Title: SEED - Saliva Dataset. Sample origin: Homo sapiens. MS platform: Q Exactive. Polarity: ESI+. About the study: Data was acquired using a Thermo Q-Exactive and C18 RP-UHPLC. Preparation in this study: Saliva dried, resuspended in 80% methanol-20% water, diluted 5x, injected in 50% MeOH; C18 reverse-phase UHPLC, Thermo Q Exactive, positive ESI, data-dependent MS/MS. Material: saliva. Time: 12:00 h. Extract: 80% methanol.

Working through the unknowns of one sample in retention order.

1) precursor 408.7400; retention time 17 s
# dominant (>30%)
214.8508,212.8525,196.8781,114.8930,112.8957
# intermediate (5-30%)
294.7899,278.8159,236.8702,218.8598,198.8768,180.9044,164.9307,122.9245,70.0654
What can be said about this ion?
Reads as inorganic or metal-containing ion. Estimated probability 0.65.

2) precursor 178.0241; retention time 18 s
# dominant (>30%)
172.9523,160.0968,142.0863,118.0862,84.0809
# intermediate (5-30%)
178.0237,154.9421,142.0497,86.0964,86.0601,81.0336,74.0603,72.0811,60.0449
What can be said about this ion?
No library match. No formula scored well.

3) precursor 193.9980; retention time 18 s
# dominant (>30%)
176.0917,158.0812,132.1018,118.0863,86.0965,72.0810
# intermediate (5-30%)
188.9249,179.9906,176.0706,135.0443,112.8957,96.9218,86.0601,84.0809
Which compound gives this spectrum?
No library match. No formula scored well.

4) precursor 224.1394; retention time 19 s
# dominant (>30%)
224.1398 [C11H18N3O2+ precursor],206.1289 [C11H16N3O+ (loss of H2O)],172.9523,165.1022 [C9H13N2O+ (loss of C2H5NO)]
# intermediate (5-30%)
207.1131 [C11H15N2O2+ (loss of NH3)],206.1026,206.0817,190.9629,189.1021 [C11H13N2O+ (loss of H2O + NH3)],178.1339 [C10H16N3+ (loss of CH2O2)],135.0917 [C8H11N2+ (loss of C3H7NO2)],86.0965 [C5H12N+ (loss of C6H6N2O2)],84.0808 [C5H10N+ (loss of C6H8N2O2)],72.0810 [C4H10N+ (loss of C7H8N2O2)]
Annotation?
C11H18N3O2+; most likely C11H17N3O2 as [M+H]+. No structure assigned. Estimated probability 0.77.

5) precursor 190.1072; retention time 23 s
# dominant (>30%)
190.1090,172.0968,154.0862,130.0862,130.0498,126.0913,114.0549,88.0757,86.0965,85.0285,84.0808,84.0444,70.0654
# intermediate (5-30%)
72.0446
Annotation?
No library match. No formula scored well. Precursor loses H2O to 172.0968, 2 H2O to 154.0862, C2H4O2 to 130.0862, CH2O2 + H2O to 126.0913. By mass alone: 172.0968 C8H14NO3+, 130.0862 C6H12NO2+, 130.0498 C5H8NO3+, 126.0913 C7H12NO+, 114.0549 C5H8NO2+, 88.0757 C4H10NO+, 86.0965 C5H12N+, 85.0285 C4H5O2+, 84.0808 C5H10N+, 84.0444 C4H6NO+, 72.0446 C3H6NO+, 70.0654 C4H8N+. Commonly read as 86.0965 (leucine or isoleucine immonium), 84.0808 (lysine or pipecolate immonium), 84.0444 (glutamate or glutamine fragment), though other structures fit.

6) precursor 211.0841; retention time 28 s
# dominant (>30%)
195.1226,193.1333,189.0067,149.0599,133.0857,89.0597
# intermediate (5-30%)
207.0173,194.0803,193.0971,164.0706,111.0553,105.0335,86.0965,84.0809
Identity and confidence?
Best ion formula, uncertain: C8H16KN2O2+. This ion alone may not settle the call.

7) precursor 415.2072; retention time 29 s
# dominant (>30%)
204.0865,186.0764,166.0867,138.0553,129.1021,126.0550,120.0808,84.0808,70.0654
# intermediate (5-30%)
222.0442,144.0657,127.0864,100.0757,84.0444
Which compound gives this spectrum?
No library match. Tentative formulas, best first: C19H31N2O8+ (93% of fragment height). If C19H31N2O8+: fragment formulas: 204.0865 C8H14NO5+, 186.0764 C8H12NO4+, 166.0867 C9H12NO2+, 144.0657 C6H10NO3+, 138.0553 C7H8NO2+, 129.1021 C6H13N2O+, 127.0864 C6H11N2O+, 126.0550 C6H8NO2+, 120.0808 C8H10N+, 100.0757 C5H10NO+, 84.0808 C5H10N+, 84.0444 C4H6NO+, 70.0654 C4H8N+.

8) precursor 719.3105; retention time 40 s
# dominant (>30%)
302.1342 [C12H20N3O6+],262.1396 [C10H20N3O5+],173.0921 [C7H13N2O3+],138.0549 [C7H8NO2+],128.0702 [C6H10NO2+]
# intermediate (5-30%)
391.1852,357.8866,301.1387 [C13H21N2O6+],239.1029,199.1075 [C9H15N2O3+],186.0755 [C8H12NO4+],168.0662 [C8H10NO3+],144.0651 [C6H10NO3+],126.0550 [C6H8NO2+]
What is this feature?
C29H47N6O15+; most likely C29H46N6O15 as [M+H]+. No structure assigned. Estimated probability 0.81.
Chance of each structure: CC(=O)NC1C(O)OC(CO)C(O)C1OC(C)C(=O)NC(C)C(=O)NC(CCC(=O)NC(CCCC(N)C(=O)O)C(=O)NC(C)C(=O)O)C(=O)O as [M+H-H2O]+ 0.06; CC(=O)NC1C2OCC(O2)C(O)C1OC(C)C(=O)NC(C)C(=O)NC(CCC(=O)NC(CCCC(N)C(=O)O)C(=O)NC(C)C(=O)O)C(=O)O as [M+H]+ (in silico) 0.06; CC(=O)NC1C2OCC(O2)C(O)C1OC(C)C(=O)NC(C)C(=O)NC(CCC(=O)O)C(=O)NC(CCCC(N)C(=O)O)C(=O)NC(C)C(=O)O as [M+H]+ 0.03; none of these 0.85
